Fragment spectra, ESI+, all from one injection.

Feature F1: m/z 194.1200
58.066 [13] [C3H8N+ (C8H8O2 lost)]
59.050 [2] [C3H7O+ (C8H9NO lost)]
87.044 [2] [C4H7O2+ (C7H9N lost)]
89.060 [24]
133.086 [6]
135.044 [41] [C8H7O2+ (C3H9N lost)]
136.048 [4]
194.118 [100] [C11H16NO2+ (precursor)]
Annotation: Ion C11H16NO2+, likely [M+H]+ of C11H15NO2; structure open. Estimated probability 0.83. tR 84 s.
Possible structures for C11H15NO2 [M+H]+ (probability): Butyl 4-aminobenzoate, CCCCOC(=O)c1ccc(N)cc1, p=20% | pentyl pyridine-4-carboxylate, CCCCCOC(=O)c1ccncc1, p=4% | other, p=76%

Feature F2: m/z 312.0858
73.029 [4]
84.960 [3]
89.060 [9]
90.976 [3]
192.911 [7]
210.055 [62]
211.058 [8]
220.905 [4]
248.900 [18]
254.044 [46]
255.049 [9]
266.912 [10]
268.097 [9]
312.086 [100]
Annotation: Neutral losses: CO2 to 268.097. Fragments with one fitting formula: 89.060 C4H9O2+, 73.029 C3H5O2+. tR 85 s.

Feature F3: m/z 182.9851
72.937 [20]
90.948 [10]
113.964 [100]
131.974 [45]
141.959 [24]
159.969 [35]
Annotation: Likely inorganic or metal-containing ion. Estimated probability 0.80. tR 87 s.

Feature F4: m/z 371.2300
73.029 [13] [C3H5O2+]
89.060 [100] [C4H9O2+]
133.086 [61] [C6H13O3+]
177.112 [19] [C8H17O4+ (C8H18O5 lost)]
327.202 [18] [C14H31O8+ (C2H4O lost)]
Annotation: [M+H]+ of C16H34O9; best candidate, uncertain: Octaethylene glycol, OCCOCCOCCOCCOCCOCCOCCOCCO. Estimated probability 0.66. tR 88 s.
Possible structures for C16H34O9 [M+H]+ (probability): Octaethylene glycol, OCCOCCOCCOCCOCCOCCOCCOCCO, p=66% | other, p=34%

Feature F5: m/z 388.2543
87.044 [6] [C4H7O2+]
89.060 [100] [C4H9O2+ from *CCOCCO]
133.086 [60] [C6H13O3+ from *CCOCCOCCO]
134.089 [5]
177.112 [18] [C8H17O4+ from *CCOCCOCCOCCO]
371.228 [17] [C16H35O9+ (NH3 lost)]
372.230 [5]
Annotation: Likely Octaethylene glycol, OCCOCCOCCOCCOCCOCCOCCOCCO (C16H34O9, [M+NH4]+). Class: Organooxygen compounds. Estimated probability 0.90. tR 89 s.
Possible structures for C16H34O9 [M+NH4]+ (probability): Octaethylene glycol, OCCOCCOCCOCCOCCOCCOCCOCCO, p=90% | other, p=10%

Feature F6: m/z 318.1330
57.987 [3]
163.099 [10]
201.079 [5]
242.081 [5] [C14H12NO3+ (C3H8O2 lost)]
262.077 [5]
272.091 [31] [C15H14NO4+ (C2H6O lost)]
290.102 [54] [C15H16NO5+ (C2H4 lost)]
291.104 [7]
318.133 [100] [C17H20NO5+ (precursor)]
Annotation: Ion C17H20NO5+, likely [M+H]+ of C17H19NO5; structure open. Estimated probability 0.85. tR 90 s.

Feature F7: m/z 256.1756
84.960 [19]
87.044 [6] [C4H7O2+ (C6H19NO4 lost)]
89.060 [100] [C4H9O2+ (C6H17NO4 lost)]
123.055 [5]
133.086 [74] [C6H13O3+ (C4H13NO3 lost)]
140.068 [22]
158.928 [5]
176.938 [16]
204.934 [16]
214.918 [6]
232.929 [32]
239.149 [81] [C10H23O6+ (NH3 lost)]
240.153 [6]
250.939 [17]
Annotation: [M+NH4]+ of C10H22O6; best candidate, uncertain: pentaethylene glycol, OCCOCCOCCOCCOCCO. Class: Organooxygen compounds. Estimated probability 0.65. tR 90 s.
Possible structures for C10H22O6 [M+NH4]+ (probability): pentaethylene glycol, OCCOCCOCCOCCOCCO, p=65% | other, p=35%

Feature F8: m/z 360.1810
85.028 [7] [C4H5O2+]
87.044 [11] [C4H7O2+]
90.977 [6]
105.034 [44] [C7H5O+]
149.060 [9] [C9H9O2+]
163.075 [100] [C10H11O2+ (C10H15NO3 lost)]
242.973 [6]
276.095 [7]
281.732 [6]
Annotation: [M+NH4]+ of C20H22O5; a weak lead is Di(propylene glycol) dibenzoate, CC(COCC(C)OC(=O)c1ccccc1)OC(=O)c1ccccc1 or something close to it. Class: Benzene and substituted derivatives. Estimated probability 0.66. tR 90 s.
Possible structures for C20H22O5 [M+NH4]+ (probability): Di(propylene glycol) dibenzoate, CC(COCC(C)OC(=O)c1ccccc1)OC(=O)c1ccccc1, p=45% | 2-(2-benzoyloxypropoxy)propyl benzoate, CC(COC(=O)c1ccccc1)OCC(C)OC(=O)c1ccccc1, p=16% | 2-(1-benzoyloxypropan-2-yloxy)propyl benzoate, CC(COC(=O)c1ccccc1)OC(C)COC(=O)c1ccccc1, p=10% | 3-(3-benzoyloxypropoxy)propyl benzoate, O=C(OCCCOCCCOC(=O)c1ccccc1)c1ccccc1, p=8% | other, p=21%

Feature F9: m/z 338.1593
189.115 [20]
202.123 [100] [C13H16NO+ (C4H8O5 lost)]
203.126 [18]
230.118 [69] [C14H16NO2+ (C3H8O4 lost)]
231.121 [15]
248.128 [30] [C14H18NO3+ (C3H6O3 lost)]
276.159 [14] [C16H22NO3+ (CH2O3 lost)]
338.160 [39] [C17H24NO6+ (precursor)]
Annotation: Best ion formula, uncertain: C17H24NO6+. Estimated probability 0.61. tR 91 s.

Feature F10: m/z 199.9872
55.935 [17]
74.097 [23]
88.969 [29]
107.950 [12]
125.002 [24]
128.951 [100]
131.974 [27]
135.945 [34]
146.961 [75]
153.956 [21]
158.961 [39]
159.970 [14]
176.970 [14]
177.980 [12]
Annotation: Likely inorganic or metal-containing ion. Estimated probability 0.80. tR 91 s.

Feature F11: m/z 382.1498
121.065 [11] [C8H9O+]
138.055 [21] [C7H8NO2+]
151.099 [7]
230.118 [5] [C14H16NO2+ (C4H8O6 lost)]
274.107 [10] [C15H16NO4+ (C3H8O4 lost)]
292.118 [29] [C15H18NO5+ (C3H6O3 lost)]
293.121 [6]
318.096 [7] [C16H16NO6+ (C2H8O2 lost)]
336.108 [100] [C16H18NO7+ (C2H6O lost)]
337.111 [19]
364.139 [33] [C18H22NO7+ (H2O lost)]
365.142 [6]
382.150 [52] [C18H24NO8+ (precursor)]
Annotation: Ion C18H24NO8+, likely [M+H]+ of C18H23NO8; structure open. Estimated probability 0.85. tR 92 s.

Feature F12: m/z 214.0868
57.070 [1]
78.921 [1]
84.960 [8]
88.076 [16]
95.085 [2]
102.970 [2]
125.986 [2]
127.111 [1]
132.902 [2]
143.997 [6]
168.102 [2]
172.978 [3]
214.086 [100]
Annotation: Best ion formula, uncertain: C13H12NO2+. Another ion of the same compound would help confirm this. tR 93 s.

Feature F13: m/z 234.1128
57.070 [6] [C4H9+ (C9H7NO3 lost)]
84.960 [6]
89.060 [3]
152.947 [6]
170.958 [13]
176.107 [7] [C11H14NO+ (C2H2O2 lost)]
177.033 [3]
179.107 [21] [C11H15O2+ (C2HNO lost)]
204.102 [36] [C12H14NO2+ (CH2O lost)]
205.106 [4]
206.117 [5] [C12H16NO2+ (CO lost)]
210.951 [15]
217.108 [18]
234.112 [100] [C13H16NO3+ (precursor)]
Annotation: Ion C13H16NO3+, likely [M+H]+ of C13H15NO3; structure open. Estimated probability 0.72. tR 94 s.
Possible structures for C13H15NO3 [M+H]+ (probability): O=CC12CCCC1=CC1=C(C2)C(=NO)CCO1, p=17% | other, p=83%

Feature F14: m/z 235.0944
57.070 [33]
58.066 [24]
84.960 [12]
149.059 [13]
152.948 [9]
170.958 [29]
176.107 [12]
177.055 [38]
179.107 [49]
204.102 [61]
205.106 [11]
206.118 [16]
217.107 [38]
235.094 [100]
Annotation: Composition C11H16NaO4+; not identified further. A better scan would help confirm this. tR 94 s.

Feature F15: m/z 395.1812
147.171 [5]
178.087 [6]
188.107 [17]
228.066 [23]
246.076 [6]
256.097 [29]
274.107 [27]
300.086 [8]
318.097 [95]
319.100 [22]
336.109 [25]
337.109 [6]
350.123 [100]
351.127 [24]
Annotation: Neutral losses: C2H7N to 350.123, C3H9N to 336.109. tR 95 s.

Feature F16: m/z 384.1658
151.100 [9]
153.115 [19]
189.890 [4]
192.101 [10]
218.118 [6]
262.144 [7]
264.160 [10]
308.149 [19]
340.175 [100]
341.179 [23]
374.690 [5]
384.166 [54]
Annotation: Neutral losses: CO2 to 340.175. Ranked ion formulas (unconfirmed): C18H26NO8+ (score 0.43, explains 78%). tR 96 s.

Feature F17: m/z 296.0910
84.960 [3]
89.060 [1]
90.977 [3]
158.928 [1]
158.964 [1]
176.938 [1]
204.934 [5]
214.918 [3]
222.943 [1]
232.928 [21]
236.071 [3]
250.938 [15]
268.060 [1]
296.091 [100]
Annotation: Likely inorganic or metal-containing ion. Estimated probability 0.80. tR 96 s.

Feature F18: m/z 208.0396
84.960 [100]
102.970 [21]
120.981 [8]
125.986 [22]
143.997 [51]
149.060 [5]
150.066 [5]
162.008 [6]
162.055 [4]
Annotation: Probably not a sample metabolite as such: calcium adduct ion, CaC7H10N3O2+. Estimated probability 0.80. tR 97 s.

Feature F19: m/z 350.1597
87.044 [5] [C4H7O2+]
90.977 [35]
163.099 [25]
204.065 [18] [C11H10NO3+ (C7H14O3 lost)]
205.069 [3]
244.097 [24] [C14H14NO3+ (C4H10O3 lost)]
256.903 [3]
272.092 [55] [C15H14NO4+ (C3H10O2 lost)]
273.094 [13]
304.118 [25] [C16H18NO5+ (C2H6O lost)]
305.120 [5]
318.133 [23] [C17H20NO5+ (CH4O lost)]
323.901 [3]
350.160 [100] [C18H24NO6+ (precursor)]
Annotation: Ion C18H24NO6+, likely [M+H]+ of C18H23NO6; structure open. Estimated probability 0.84. tR 97 s.
Possible structures for C18H23NO6 [M+H]+ (probability): CCOC(=O)C1(C#N)C(c2ccccc2)C(OC)(OC)C1(OC)OC, p=29% | other, p=71%

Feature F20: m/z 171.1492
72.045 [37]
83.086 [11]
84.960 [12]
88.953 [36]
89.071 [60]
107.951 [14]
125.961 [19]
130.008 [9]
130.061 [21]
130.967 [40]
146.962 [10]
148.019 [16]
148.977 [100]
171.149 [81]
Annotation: Best ion formula, uncertain: C9H19N2O+. Some main peaks are unassigned, so the spectrum may be mixed. tR 98 s.

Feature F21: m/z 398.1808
71.086 [16] [C5H11+]
85.028 [15] [C4H5O2+]
89.060 [21] [C4H9O2+]
103.039 [10] [C4H7O3+]
131.070 [24] [C6H11O3+]
164.107 [10] [C10H14NO+]
192.102 [100] [C11H14NO2+]
206.118 [29] [C12H16NO2+ (C7H12O6 lost)]
223.121 [10]
224.128 [32] [C12H18NO3+ (C7H10O5 lost)]
244.097 [29]
262.143 [34] [C15H20NO3+ (C4H8O5 lost)]
322.165 [17] [C17H24NO5+ (C2H4O3 lost)]
398.181 [36] [C19H28NO8+ (precursor)]
Annotation: Best ion formula, uncertain: C19H28NO8+. A better scan would help confirm this. Estimated probability 0.73. tR 98 s.

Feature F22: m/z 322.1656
56.084 [5]
90.977 [5]
173.120 [9]
192.102 [71] [C11H14NO2+ (C6H10O3 lost)]
216.101 [8] [C13H14NO2+ (C4H10O3 lost)]
217.110 [23]
218.115 [9]
244.096 [7] [C14H14NO3+ (C3H10O2 lost)]
254.016 [6]
290.138 [45] [C16H20NO4+ (CH4O lost)]
322.164 [100] [C17H24NO5+ (precursor)]
Annotation: Best ion formula, uncertain: C17H24NO5+. Estimated probability 0.68. tR 99 s.

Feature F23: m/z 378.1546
188.108 [21] [C12H14NO+ (C7H10O6 lost)]
189.114 [8]
228.102 [100] [C14H14NO2+ (C5H10O5 lost)]
229.105 [17]
288.122 [17] [C16H18NO4+ (C3H6O3 lost)]
302.138 [10] [C17H20NO4+ (C2H4O3 lost)]
378.156 [13] [C19H24NO7+ (precursor)]
Annotation: Best ion formula, uncertain: C19H24NO7+. Another ion of the same compound would help confirm this. Estimated probability 0.60. tR 100 s.

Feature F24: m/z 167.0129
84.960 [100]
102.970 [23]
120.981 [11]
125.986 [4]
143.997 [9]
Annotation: Likely inorganic or metal-containing ion. Estimated probability 0.80. tR 101 s.

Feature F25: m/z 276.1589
64.888 [1]
84.960 [1]
102.978 [1]
131.161 [1]
203.130 [1]
230.119 [1] [C14H16NO2+ (C2H6O lost)]
235.094 [1]
235.170 [1]
248.128 [13] [C14H18NO3+ (C2H4 lost)]
249.131 [1]
276.159 [100] [C16H22NO3+ (precursor)]
Annotation: Best ion formula, uncertain: C16H22NO3+. Estimated probability 0.67. tR 102 s.

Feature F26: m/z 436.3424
57.070 [10] [C4H9+]
71.086 [19] [C5H11+]
89.060 [18]
90.976 [7]
129.923 [4]
140.069 [5]
145.123 [5] [C8H17O2+]
149.023 [100] [C8H5O3+]
155.071 [18] [C8H11O3+]
163.134 [7] [C8H19O3+]
167.033 [18] [C8H7O4+]
175.035 [5]
200.942 [5]
391.267 [5]
Annotation: Ion C26H46NO4+, likely [M+NH4]+ of C26H42O4; structure open. Class: Benzene and substituted derivatives. Estimated probability 0.88. tR 102 s.
Possible structures for C26H42O4 [M+NH4]+ (probability): Dinonyl phthalate, CCCCCCCCCOC(=O)c1ccccc1C(=O)OCCCCCCCCC, p=11% | Octyl decyl phthalate, CCCCCCCCCCOC(=O)c1ccccc1C(=O)OCCCCCCCC, p=5% | 1-O-heptyl 2-O-undecyl benzene-1,2-dicarboxylate, CCCCCCCCCCCOC(=O)c1ccccc1C(=O)OCCCCCCC, p=4% | bis(2-ethylheptyl) benzene-1,2-dicarboxylate, CCCCCC(CC)COC(=O)c1ccccc1C(=O)OCC(CC)CCCCC, p=3% | other, p=77%

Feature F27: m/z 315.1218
105.034 [15] [C7H5O+ benzoyl]
149.060 [100] [C9H9O2+ from *CCOC(=O)c1ccccc1]
150.063 [12]
240.102 [20]
272.128 [13]
Annotation: Likely Diethylene glycol dibenzoate, O=C(OCCOCCOC(=O)c1ccccc1)c1ccccc1 (C18H18O5, [M+H]+). Estimated probability 0.82. tR 102 s.
Possible structures for C18H18O5 [M+H]+ (probability): Diethylene glycol dibenzoate, O=C(OCCOCCOC(=O)c1ccccc1)c1ccccc1, p=82% | other, p=18%

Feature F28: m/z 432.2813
87.044 [9] [C4H7O2+]
89.060 [100] [C4H9O2+ from *CCOCCO]
90.977 [5]
133.086 [74] [C6H13O3+ from *CCOCCOCCO]
161.045 [4] [C6H9O5+]
177.112 [21] [C8H17O4+ from *CCOCCOCCOCCO]
185.862 [5]
222.072 [5]
226.953 [6]
327.204 [5]
415.256 [8] [C18H39O10+ (NH3 lost)]
416.261 [7]
Annotation: Likely Nonaethylene glycol, OCCOCCOCCOCCOCCOCCOCCOCCOCCO (C18H38O10, [M+NH4]+). Class: Organooxygen compounds. Estimated probability 0.87. tR 103 s.
Possible structures for C18H38O10 [M+NH4]+ (probability): Nonaethylene glycol, OCCOCCOCCOCCOCCOCCOCCOCCOCCO, p=87% | other, p=13%

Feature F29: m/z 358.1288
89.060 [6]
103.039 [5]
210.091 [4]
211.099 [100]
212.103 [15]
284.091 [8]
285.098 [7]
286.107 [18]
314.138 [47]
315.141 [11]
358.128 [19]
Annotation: Neutral losses: CO2 to 314.138. Ranked ion formulas (unconfirmed): C19H20NO6+ (score 0.87, explains 83%). Top candidate: [M+H]+ of C19H19NO6. If C19H20NO6+: main product ions: 314.138 C18H20NO4+, 286.107 C16H16NO4+, 284.091 C16H14NO4+, 210.091 C14H12NO+, 103.039 C4H7O3+, 89.060 C4H9O2+. tR 104 s.

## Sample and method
Source: Homo sapiens
MS platform: Q Exactive
Extract: ethanol-water (9:1)
Method: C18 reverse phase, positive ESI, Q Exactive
Run type: standard
Keywords: SEED, untargeted metabolomics, fecal
